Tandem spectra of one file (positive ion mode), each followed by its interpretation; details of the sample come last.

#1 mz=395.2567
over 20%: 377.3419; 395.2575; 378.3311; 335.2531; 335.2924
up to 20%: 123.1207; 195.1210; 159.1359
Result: Tentative composition C21H40KO4+. This ion alone may not settle the call. RT = 3.0 min

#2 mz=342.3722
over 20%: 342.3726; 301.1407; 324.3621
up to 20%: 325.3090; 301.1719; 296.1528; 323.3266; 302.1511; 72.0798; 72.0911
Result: Tentative composition C22H48NO+. RT = 3.3 min

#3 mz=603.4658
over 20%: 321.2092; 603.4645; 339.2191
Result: Candidate ion formulas, none certain: C36H64N2O3P+, score 0.49. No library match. RT = 2.5 min

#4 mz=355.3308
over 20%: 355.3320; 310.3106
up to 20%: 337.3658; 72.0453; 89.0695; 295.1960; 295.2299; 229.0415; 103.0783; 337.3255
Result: Tentative composition C21H43N2O2+. This scan alone may not settle the call. RT = 3.1 min

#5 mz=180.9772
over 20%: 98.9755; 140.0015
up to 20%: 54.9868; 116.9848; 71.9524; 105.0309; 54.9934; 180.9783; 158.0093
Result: Reads as inorganic or metal-containing ion. RT = 3.1 min

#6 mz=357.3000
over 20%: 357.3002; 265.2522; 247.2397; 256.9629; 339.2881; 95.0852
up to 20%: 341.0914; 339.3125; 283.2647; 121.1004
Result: The ion is C21H41O4+. This scan alone may not settle the call. RT = 3.0 min

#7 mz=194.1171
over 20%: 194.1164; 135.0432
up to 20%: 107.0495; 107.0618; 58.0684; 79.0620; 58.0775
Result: Tentatively (4-carboxyphenyl)methyl-trimethylazanium, C[N+](C)(C)Cc1ccc(C(=O)O)cc1 or a related isomer (C11H16NO2, [M]+). RT = 3.0 min.
Candidates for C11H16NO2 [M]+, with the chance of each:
(4-carboxyphenyl)methyl-trimethylazanium, C[N+](C)(C)Cc1ccc(C(=O)O)cc1: 0.34
(3-carboxyphenyl)methyl-trimethylazanium, C[N+](C)(C)Cc1cccc(C(=O)O)c1: 0.06
something else: 0.60
Peak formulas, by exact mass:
m/z 194.1164 C11H16NO2+ precursor
m/z 135.0432 C8H7O2+ loss of C3H9N
m/z 107.0495 C7H7O+ loss of C4H9NO

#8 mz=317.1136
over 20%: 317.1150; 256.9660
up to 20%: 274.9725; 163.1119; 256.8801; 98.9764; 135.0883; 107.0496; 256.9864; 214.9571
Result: Small ions: 163.1119 C11H15O+, 107.0496 C7H7O+. No formula scored well. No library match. RT = 3.3 min

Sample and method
Species: Homo sapiens
Genotype: GCKR wild type overexpression
Treatment: oleic acid
Method: QTOF positive mode
Medium: delipidated serum DMEM
Material: cells
Strain: Huh7 Lok cell line
Time: 24 h
Dose: 200 uM
Dataset: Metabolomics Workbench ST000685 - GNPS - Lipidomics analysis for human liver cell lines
